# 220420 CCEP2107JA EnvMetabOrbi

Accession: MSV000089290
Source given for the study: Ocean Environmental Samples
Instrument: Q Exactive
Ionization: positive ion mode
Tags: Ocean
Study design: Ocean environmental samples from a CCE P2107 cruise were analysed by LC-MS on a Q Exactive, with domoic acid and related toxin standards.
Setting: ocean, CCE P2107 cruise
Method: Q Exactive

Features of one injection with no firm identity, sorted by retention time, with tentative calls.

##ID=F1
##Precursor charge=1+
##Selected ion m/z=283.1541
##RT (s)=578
m/z:91.0543 | rel:6182 | ion:C7H7+ / m/z:95.0856 | rel:2482 | ion:C7H11+ / m/z:123.0804 | rel:2073 | ion:C8H11O+ / m/z:167.0706 | rel:3672 | ion:C9H11O3+ / m/z:181.0864 | rel:4453 | ion:C10H13O3+ / m/z:195.0652 | rel:2915 | ion:C10H11O4+ loss of C5H12O
m/z:209.1168 | rel:2832 | ion:C12H17O3+ loss of C3H6O2 / m/z:227.0915 | rel:10000 | ion:C11H15O5+ loss of C4H8 / m/z:265.1816 | rel:2405 / m/z:283.1500 | rel:4485
ID: C15H23O5+; most likely C15H22O5 as [M+H]+. No structure assigned.
Structure candidates for C15H22O5 [M+H]+, most likely first: 12% artemisinin, CC1CCC2C(C)C(=O)OC3OC4(C)CCC1C32OO4; 3% COC(=O)CC(C(=O)OC(C)(C)C)=C(C)C=CC(C)=O; 3% COC(=O)C1(CC=CC(=O)OC(C)(C)C)CCCC1=O; 82% not listed

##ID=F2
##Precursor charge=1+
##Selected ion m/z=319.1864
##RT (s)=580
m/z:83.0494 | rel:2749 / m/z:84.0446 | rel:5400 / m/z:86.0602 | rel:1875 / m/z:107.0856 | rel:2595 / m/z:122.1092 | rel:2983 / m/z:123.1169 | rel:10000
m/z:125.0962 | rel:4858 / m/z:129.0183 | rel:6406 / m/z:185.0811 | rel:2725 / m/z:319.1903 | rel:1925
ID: Fragments with one fitting formula: 129.0183 C5H5O4+, 125.0962 C8H13O+, 123.1169 C9H15+, 107.0856 C8H11+, 86.0602 C4H8NO+, 84.0446 C4H6NO+, 83.0494 C5H7O+. No confident formula. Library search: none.

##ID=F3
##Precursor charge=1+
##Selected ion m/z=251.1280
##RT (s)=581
m/z:83.0494 | rel:844 | ion:C5H7O+ / m/z:145.1015 | rel:753 | ion:C11H13+ / m/z:173.1326 | rel:878 | ion:C13H17+ loss of CH2O4 / m/z:177.0910 | rel:842 | ion:C11H13O2+ loss of C3H6O2 / m/z:177.1276 | rel:852 | ion:C12H17O+ loss of C2H2O3 / m/z:191.1066 | rel:1251 | ion:C12H15O2+ loss of C2H4O2
m/z:191.1432 | rel:1421 / m/z:219.1023 | rel:1476 | ion:C13H15O3+ loss of CH4O / m/z:219.1378 | rel:2145 / m/z:251.1276 | rel:10000 | ion:C14H19O4+ precursor
ID: Ion formula C14H19O4+; adduct and structure open.

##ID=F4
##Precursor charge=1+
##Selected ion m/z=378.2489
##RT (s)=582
m/z:83.0494 | rel:4202 | ion:C5H7O+ / m/z:107.0857 | rel:3459 | ion:C8H11+ / m/z:125.0963 | rel:4558 | ion:C8H13O+ / m/z:143.0705 | rel:3755 | ion:C7H11O3+ / m/z:159.1019 | rel:10000 | ion:C8H15O3+ / m/z:203.1274 | rel:4136 | ion:C10H19O4+
m/z:301.1441 | rel:2952 / m/z:329.1754 | rel:4497 / m/z:343.2145 | rel:9570 / m/z:361.2021 | rel:3411
ID: Ion formula probably C18H36NO7+.

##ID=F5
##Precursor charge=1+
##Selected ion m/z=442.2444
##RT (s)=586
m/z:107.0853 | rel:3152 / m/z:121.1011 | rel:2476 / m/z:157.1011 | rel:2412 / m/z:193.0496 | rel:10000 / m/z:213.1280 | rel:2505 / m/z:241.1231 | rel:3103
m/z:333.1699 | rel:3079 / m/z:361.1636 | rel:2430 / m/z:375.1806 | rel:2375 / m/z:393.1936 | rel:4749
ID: Fragments with one fitting formula: 157.1011 C12H13+, 121.1011 C9H13+, 107.0853 C8H11+. No confident formula. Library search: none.

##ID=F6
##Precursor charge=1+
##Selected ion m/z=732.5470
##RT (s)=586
m/z:81.0701 | rel:498 | ion:C6H9+ / m/z:87.0442 | rel:458 | ion:C4H7O2+ / m/z:97.0647 | rel:555 | ion:C6H9O+ / m/z:99.0805 | rel:837 | ion:C6H11O+ / m/z:115.0753 | rel:2708 | ion:C6H11O2+ / m/z:117.0912 | rel:10000 | ion:C6H13O2+
m/z:157.1225 | rel:475 | ion:C9H17O2+ / m/z:175.1331 | rel:4358 | ion:C9H19O3+ / m/z:184.0733 | rel:1126 | ion:C9H12O4+• / m/z:233.1749 | rel:1656 | ion:C12H25O4+
ID: [M+NH4]+ of C36H74O13; best candidate, uncertain: PPG (12), CC(O)COC(C)COC(C)COC(C)COC(C)COC(C)COC(C)COC(C)COC(C)COC(C)COC(C)COC(C)CO. Likely class: Organooxygen compounds.
Structure candidates for C36H74O13 [M+NH4]+, most likely first: 67% PPG (12), CC(O)COC(C)COC(C)COC(C)COC(C)COC(C)COC(C)COC(C)COC(C)COC(C)COC(C)COC(C)CO; 5% OCCCOCCCOCCCOCCCOCCCOCCCOCCCOCCCOCCCOCCCOCCCOCCCO; 28% not listed

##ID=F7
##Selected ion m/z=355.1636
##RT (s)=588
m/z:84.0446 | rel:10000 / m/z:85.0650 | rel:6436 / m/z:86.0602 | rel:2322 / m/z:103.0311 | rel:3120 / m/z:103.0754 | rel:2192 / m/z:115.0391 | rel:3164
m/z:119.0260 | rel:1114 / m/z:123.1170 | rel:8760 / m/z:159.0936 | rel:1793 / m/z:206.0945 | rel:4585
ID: Fragments with one fitting formula: 123.1170 C9H15+, 115.0391 C5H7O3+, 103.0754 C5H11O2+, 86.0602 C4H8NO+, 85.0650 C5H9O+, 84.0446 C4H6NO+. No confident formula. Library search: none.

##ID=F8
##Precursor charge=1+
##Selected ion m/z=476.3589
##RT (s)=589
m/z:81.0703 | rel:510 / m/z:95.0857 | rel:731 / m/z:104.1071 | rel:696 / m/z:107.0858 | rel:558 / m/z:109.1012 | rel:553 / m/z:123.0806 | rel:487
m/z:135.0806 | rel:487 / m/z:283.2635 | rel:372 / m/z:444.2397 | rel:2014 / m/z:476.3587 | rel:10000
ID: Fragments with one fitting formula: 135.0806 C9H11O+, 123.0806 C8H11O+, 109.1012 C8H13+, 107.0858 C8H11+, 104.1071 C5H14NO+, 95.0857 C7H11+, 81.0703 C6H9+. No confident formula. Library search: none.

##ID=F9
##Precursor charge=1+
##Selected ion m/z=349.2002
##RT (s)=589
m/z:95.0857 | rel:829 | ion:C7H11+ / m/z:107.0856 | rel:829 | ion:C8H11+ / m/z:129.0547 | rel:1129 | ion:C6H9O3+ / m/z:135.0803 | rel:793 | ion:C9H11O+ / m/z:155.1066 | rel:1206 | ion:C9H15O2+ / m/z:215.1076 | rel:728 | ion:C14H15O2+
m/z:229.1227 | rel:804 | ion:C15H17O2+ / m/z:257.1544 | rel:817 | ion:C17H21O2+ loss of C3H8O3 / m/z:317.1753 | rel:1227 | ion:C19H25O4+ loss of CH4O / m/z:349.1996 | rel:10000 | ion:C20H29O5+ precursor
ID: C20H29O5+; most likely C20H28O5 as [M+H]+. No structure assigned.

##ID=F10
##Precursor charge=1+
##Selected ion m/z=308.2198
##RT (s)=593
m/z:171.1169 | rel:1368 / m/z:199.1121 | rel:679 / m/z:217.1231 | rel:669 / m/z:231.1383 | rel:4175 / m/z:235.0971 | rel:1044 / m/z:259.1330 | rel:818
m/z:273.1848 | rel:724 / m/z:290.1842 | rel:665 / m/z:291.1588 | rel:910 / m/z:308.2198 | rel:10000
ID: Ion formula C16H31NNaO3+; adduct and structure open. Another ion of the same compound would help confirm this.

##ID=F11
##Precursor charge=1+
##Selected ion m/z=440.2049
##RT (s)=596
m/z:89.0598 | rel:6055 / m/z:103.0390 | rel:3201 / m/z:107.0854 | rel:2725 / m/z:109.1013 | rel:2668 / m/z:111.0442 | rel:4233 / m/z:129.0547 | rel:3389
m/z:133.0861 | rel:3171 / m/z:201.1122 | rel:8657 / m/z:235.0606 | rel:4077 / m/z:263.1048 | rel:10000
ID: Fragments with one fitting formula: 133.0861 C6H13O3+, 129.0547 C6H9O3+, 111.0442 C6H7O2+, 109.1013 C8H13+, 107.0854 C8H11+, 103.0390 C4H7O3+, 89.0598 C4H9O2+. Ranked ion formulas (unconfirmed): C18H35NO9P+ (96% of fragment height). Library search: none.

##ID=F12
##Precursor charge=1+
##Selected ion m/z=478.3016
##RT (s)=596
m/z:97.1013 | rel:2581 | ion:C7H13+ / m/z:107.0857 | rel:1486 | ion:C8H11+ / m/z:125.0963 | rel:4568 | ion:C8H13O+ / m/z:135.0806 | rel:1129 | ion:C9H11O+ / m/z:153.0913 | rel:1405 | ion:C9H13O2+ / m/z:189.1125 | rel:2012 | ion:C9H17O4+
m/z:203.1279 | rel:3213 | ion:C10H19O4+ / m/z:227.1276 | rel:2035 | ion:C12H19O4+ / m/z:259.1544 | rel:10000 | ion:C13H23O5+ / m/z:443.2650 | rel:2874 | ion:C23H39O8+ loss of H2O + NH3
ID: Ion formula probably C23H44NO9+.

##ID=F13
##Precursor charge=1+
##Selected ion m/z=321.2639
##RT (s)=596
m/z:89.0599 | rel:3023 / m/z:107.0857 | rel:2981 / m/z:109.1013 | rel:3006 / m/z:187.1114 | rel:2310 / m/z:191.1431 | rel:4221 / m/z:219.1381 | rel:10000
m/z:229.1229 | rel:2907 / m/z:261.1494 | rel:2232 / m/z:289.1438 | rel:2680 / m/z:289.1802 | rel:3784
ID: Ion formula C17H37O5+; adduct and structure open. Another ion of the same compound would help confirm this.

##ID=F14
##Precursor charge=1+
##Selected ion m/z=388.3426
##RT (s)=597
m/z:88.0758 | rel:881 | ion:C4H10NO+ / m/z:95.0856 | rel:498 | ion:C7H11+ / m/z:114.0915 | rel:1194 | ion:C6H12NO+ / m/z:132.1020 | rel:10000 | ion:C6H14NO2+ / m/z:141.0911 | rel:3235 | ion:C8H13O2+ / m/z:150.1124 | rel:408 | ion:C6H16NO3+
m/z:169.1224 | rel:722 | ion:C10H17O2+ / m/z:237.1485 | rel:904 / m/z:283.2634 | rel:7739 | ion:C18H35O2+ / m/z:388.3425 | rel:7480 | ion:C22H46NO4+ precursor
ID: [M+H]+ of C22H45NO4; a weak lead is 2-[bis(2-hydroxyethyl)amino]ethyl hexadecanoate, CCCCCCCCCCCCCCCC(=O)OCCN(CCO)CCO or something close to it. Likely class: Fatty Acyls.
Structure candidates for C22H45NO4 [M+H]+, most likely first: 43% 2-[bis(2-hydroxyethyl)amino]ethyl hexadecanoate, CCCCCCCCCCCCCCCC(=O)OCCN(CCO)CCO; 57% not listed

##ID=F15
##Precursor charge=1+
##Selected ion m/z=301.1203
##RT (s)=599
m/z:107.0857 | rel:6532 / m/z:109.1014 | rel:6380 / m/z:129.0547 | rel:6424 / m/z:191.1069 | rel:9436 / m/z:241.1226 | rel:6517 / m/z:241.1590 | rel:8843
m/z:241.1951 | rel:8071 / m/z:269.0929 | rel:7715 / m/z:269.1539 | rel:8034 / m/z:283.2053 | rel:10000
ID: Fragments with one fitting formula: 129.0547 C6H9O3+, 109.1014 C8H13+, 107.0857 C8H11+. No confident formula. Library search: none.

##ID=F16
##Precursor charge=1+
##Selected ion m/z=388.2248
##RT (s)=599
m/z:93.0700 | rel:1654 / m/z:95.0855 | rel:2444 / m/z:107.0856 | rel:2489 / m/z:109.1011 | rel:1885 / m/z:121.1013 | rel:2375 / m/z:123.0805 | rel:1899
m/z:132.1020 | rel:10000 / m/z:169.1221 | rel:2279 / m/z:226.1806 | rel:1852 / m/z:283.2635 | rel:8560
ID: Fragments with one fitting formula: 169.1221 C10H17O2+, 132.1020 C6H14NO2+, 123.0805 C8H11O+, 121.1013 C9H13+, 109.1011 C8H13+, 107.0856 C8H11+, 95.0855 C7H11+, 93.0700 C7H9+. Ranked ion formulas (unconfirmed): C19H35NO5P+ (100% of fragment height). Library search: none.

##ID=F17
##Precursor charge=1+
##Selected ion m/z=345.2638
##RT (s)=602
m/z:95.0857 | rel:5278 | ion:C7H11+ / m/z:107.0856 | rel:10000 | ion:C8H11+ / m/z:121.1012 | rel:4539 | ion:C9H13+ / m/z:135.0808 | rel:4854 | ion:C9H11O+ / m/z:159.1171 | rel:4265 | ion:C12H15+ / m/z:187.1121 | rel:4248 | ion:C13H15O+
m/z:205.1224 | rel:5371 / m/z:271.1693 | rel:6299 / m/z:313.1436 | rel:4148 / m/z:313.1798 | rel:4805
ID: Ion formula probably C19H37O5+.

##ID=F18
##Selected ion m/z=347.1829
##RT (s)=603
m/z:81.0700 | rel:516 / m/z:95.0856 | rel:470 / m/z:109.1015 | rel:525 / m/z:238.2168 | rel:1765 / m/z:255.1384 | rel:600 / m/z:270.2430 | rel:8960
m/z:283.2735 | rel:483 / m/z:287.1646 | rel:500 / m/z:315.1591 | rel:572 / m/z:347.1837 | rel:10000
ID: Ion formula probably C18H28NaO5+. Another ion of the same compound would help confirm this. Some main peaks are unassigned, so the spectrum may be mixed.

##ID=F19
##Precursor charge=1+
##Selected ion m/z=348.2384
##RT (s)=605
m/z:97.1013 | rel:2208 | ion:C7H13+ / m/z:111.0805 | rel:4260 | ion:C7H11O+ / m/z:125.0599 | rel:2563 | ion:C7H9O2+ / m/z:125.0963 | rel:3716 | ion:C8H13O+ / m/z:129.0911 | rel:10000 | ion:C7H13O2+ / m/z:143.0704 | rel:6470 | ion:C7H11O3+
m/z:157.0863 | rel:2927 | ion:C8H13O3+ / m/z:157.1223 | rel:1458 | ion:C9H17O2+ / m/z:175.0969 | rel:3879 | ion:C8H15O4+ / m/z:203.1278 | rel:5161 | ion:C10H19O4+
ID: C17H34NO6+; most likely C17H30O6 as [M+NH4]+. No structure assigned.

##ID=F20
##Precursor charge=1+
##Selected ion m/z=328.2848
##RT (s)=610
m/z:81.0701 | rel:1415 | ion:C6H9+ / m/z:83.0858 | rel:1084 | ion:C6H11+ / m/z:95.0856 | rel:2334 | ion:C7H11+ / m/z:109.1013 | rel:2069 | ion:C8H13+ / m/z:175.1483 | rel:3333 | ion:C13H19+ / m/z:193.1590 | rel:2021
m/z:211.1698 | rel:1234 | ion:C13H23O2+ / m/z:228.1962 | rel:10000 | ion:C13H26NO2+ / m/z:261.1852 | rel:1074 / m/z:310.2748 | rel:1729 | ion:C19H36NO2+ loss of H2O
ID: Ion formula probably C19H38NO3+. The call may need more than this one scan.

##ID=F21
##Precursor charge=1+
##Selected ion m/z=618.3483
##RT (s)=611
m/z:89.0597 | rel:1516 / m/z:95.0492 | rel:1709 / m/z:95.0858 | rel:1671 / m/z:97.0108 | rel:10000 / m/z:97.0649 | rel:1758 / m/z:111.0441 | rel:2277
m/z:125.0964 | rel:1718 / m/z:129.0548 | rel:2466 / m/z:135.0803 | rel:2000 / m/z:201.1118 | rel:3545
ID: Fragments with one fitting formula: 135.0803 C9H11O+, 129.0548 C6H9O3+, 125.0964 C8H13O+, 111.0441 C6H7O2+, 97.0649 C6H9O+, 95.0858 C7H11+, 95.0492 C6H7O+, 89.0597 C4H9O2+. No confident formula. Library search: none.

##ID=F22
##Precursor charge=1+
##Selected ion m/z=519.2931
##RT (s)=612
m/z:81.0700 | rel:346 | ion:C6H9+ / m/z:107.0858 | rel:478 | ion:C8H11+ / m/z:109.1013 | rel:376 | ion:C8H13+ / m/z:135.0809 | rel:412 | ion:C9H11O+ / m/z:303.1581 | rel:502 | ion:C16H24NaO4+ / m/z:393.1891 | rel:591 | ion:C19H30NaO7+
m/z:411.2520 | rel:369 | ion:C24H36NaO4+ / m/z:429.2618 | rel:1465 | ion:C24H38NaO5+ loss of C3H6O3 / m/z:501.2835 | rel:1125 | ion:C27H42NaO7+ loss of H2O / m/z:519.2948 | rel:10000 | ion:C27H44NaO8+ precursor
ID: Ion formula probably C27H44NaO8+.

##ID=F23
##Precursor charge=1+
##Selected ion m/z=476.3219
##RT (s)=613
m/z:81.0701 | rel:7025 | ion:C6H9+ / m/z:93.0699 | rel:4575 | ion:C7H9+ / m/z:95.0858 | rel:7061 | ion:C7H11+ / m/z:107.0858 | rel:10000 | ion:C8H11+ / m/z:109.1013 | rel:7761 | ion:C8H13+ / m/z:121.1013 | rel:5677 | ion:C9H13+
m/z:133.1010 | rel:4982 | ion:C10H13+ / m/z:135.0805 | rel:6212 | ion:C9H11O+ / m/z:145.1013 | rel:5610 | ion:C11H13+ / m/z:167.0706 | rel:8384 | ion:C9H11O3+
ID: Ion formula probably C24H46NO8+.

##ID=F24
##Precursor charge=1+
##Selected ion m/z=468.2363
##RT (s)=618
m/z:97.1015 | rel:1545 | ion:C7H13+ / m/z:107.0856 | rel:1742 | ion:C8H11+ / m/z:111.0806 | rel:2211 | ion:C7H11O+ / m/z:125.0963 | rel:2454 | ion:C8H13O+ / m/z:143.0705 | rel:2054 | ion:C7H11O3+ / m/z:210.1854 | rel:5122 | ion:C13H24NO+
m/z:211.1890 | rel:4133 / m/z:249.0890 | rel:4678 | ion:C11H18ClO4+ / m/z:263.1049 | rel:2393 | ion:C12H20ClO4+ / m/z:277.1206 | rel:10000 | ion:C13H22ClO4+
ID: Ion formula probably C21H39ClNO8+.

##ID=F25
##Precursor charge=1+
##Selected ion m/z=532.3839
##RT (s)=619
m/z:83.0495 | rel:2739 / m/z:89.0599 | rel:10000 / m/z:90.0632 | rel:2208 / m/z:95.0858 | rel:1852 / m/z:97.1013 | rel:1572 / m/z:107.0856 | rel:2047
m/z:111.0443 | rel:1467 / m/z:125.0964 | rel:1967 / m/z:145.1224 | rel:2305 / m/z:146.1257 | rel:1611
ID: Ranked ion formulas (unconfirmed): C28H54NO8+ (90% of fragment height). If C28H54NO8+: assigned ions: 145.1224 C8H17O2+, 125.0964 C8H13O+, 111.0443 C6H7O2+, 107.0856 C8H11+, 97.1013 C7H13+, 95.0858 C7H11+, 83.0495 C5H7O+. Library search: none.

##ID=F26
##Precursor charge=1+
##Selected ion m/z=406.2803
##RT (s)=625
m/z:81.0702 | rel:760 | ion:C6H9+ / m/z:95.0856 | rel:952 | ion:C7H11+ / m/z:109.1014 | rel:576 | ion:C8H13+ / m/z:111.0076 | rel:583 | ion:C5H3O3+ / m/z:129.0184 | rel:10000 | ion:C5H5O4+ / m/z:157.0136 | rel:607 | ion:C6H5O5+
m/z:185.0811 | rel:7695 | ion:C9H13O4+ / m/z:223.0638 | rel:981 / m/z:259.1544 | rel:3025 | ion:C13H23O5+ / m/z:299.0626 | rel:552
ID: [M+NH4]+ of C20H36O7; a weak lead is CCCCCCOC(=O)C(O)(CC(=O)OCCCC)CC(=O)OCCCC or something close to it. Likely class: Carboxylic acids and derivatives.
Structure candidates for C20H36O7 [M+NH4]+, most likely first: 25% CCCCCCOC(=O)C(O)(CC(=O)OCCCC)CC(=O)OCCCC; 10% CCCCCCOC(=O)CC(O)(CC(=O)OCCCC)C(=O)OCCCC (in silico); 65% not listed

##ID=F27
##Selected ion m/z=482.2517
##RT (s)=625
m/z:83.0859 | rel:2957 | ion:C6H11+ / m/z:89.0599 | rel:3132 | ion:C4H9O2+ / m/z:95.0857 | rel:3015 | ion:C7H11+ / m/z:107.0857 | rel:2632 | ion:C8H11+ / m/z:109.1015 | rel:2256 | ion:C8H13+ / m/z:125.0963 | rel:3271 | ion:C8H13O+
m/z:149.0967 | rel:2228 | ion:C10H13O+ / m/z:203.1273 | rel:2308 | ion:C10H19O4+ / m/z:263.1043 | rel:7515 | ion:C12H20ClO4+ / m/z:277.1207 | rel:10000 | ion:C13H22ClO4+
ID: Ion formula probably C22H41ClNO8+.

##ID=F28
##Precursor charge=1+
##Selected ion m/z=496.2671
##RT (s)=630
m/z:97.1013 | rel:1455 | ion:C7H13+ / m/z:107.0857 | rel:821 | ion:C8H11+ / m/z:125.0963 | rel:2581 | ion:C8H13O+ / m/z:135.0806 | rel:677 | ion:C9H11O+ / m/z:153.0912 | rel:678 | ion:C9H13O2+ / m/z:185.1173 | rel:423 | ion:C10H17O3+
m/z:203.1279 | rel:2208 | ion:C10H19O4+ / m/z:245.0942 | rel:811 | ion:C12H18ClO3+ / m/z:277.1205 | rel:10000 | ion:C13H22ClO4+ / m/z:447.2148 | rel:712 | ion:C22H36ClO7+ loss of CH7NO
ID: C23H43ClNO8+; most likely C23H39ClO8 as [M+NH4]+. No structure assigned. Likely class: Carboxylic acids and derivatives.

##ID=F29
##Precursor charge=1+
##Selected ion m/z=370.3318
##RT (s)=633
m/z:85.1014 | rel:2115 | ion:C6H13+ / m/z:89.0598 | rel:3005 / m/z:93.0701 | rel:1043 | ion:C7H9+ / m/z:121.0649 | rel:8164 | ion:C8H9O+ / m/z:133.0860 | rel:1997 / m/z:139.0756 | rel:677 | ion:C8H11O2+
m/z:147.0807 | rel:464 | ion:C10H11O+ / m/z:165.0913 | rel:5947 | ion:C10H13O2+ / m/z:209.1173 | rel:445 / m/z:227.1281 | rel:10000
ID: Ion formula probably C22H44NO3+.

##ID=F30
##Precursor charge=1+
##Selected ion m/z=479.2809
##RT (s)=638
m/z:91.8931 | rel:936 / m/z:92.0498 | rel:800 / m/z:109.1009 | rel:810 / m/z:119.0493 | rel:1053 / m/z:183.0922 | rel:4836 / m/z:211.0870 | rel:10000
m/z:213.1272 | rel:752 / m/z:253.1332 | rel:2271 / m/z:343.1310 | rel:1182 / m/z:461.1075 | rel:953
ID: Fragments with one fitting formula: 109.1009 C8H13+, 92.0498 C6H6N+. Ranked ion formulas (unconfirmed): C31H35N4O+ (71% of fragment height). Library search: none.
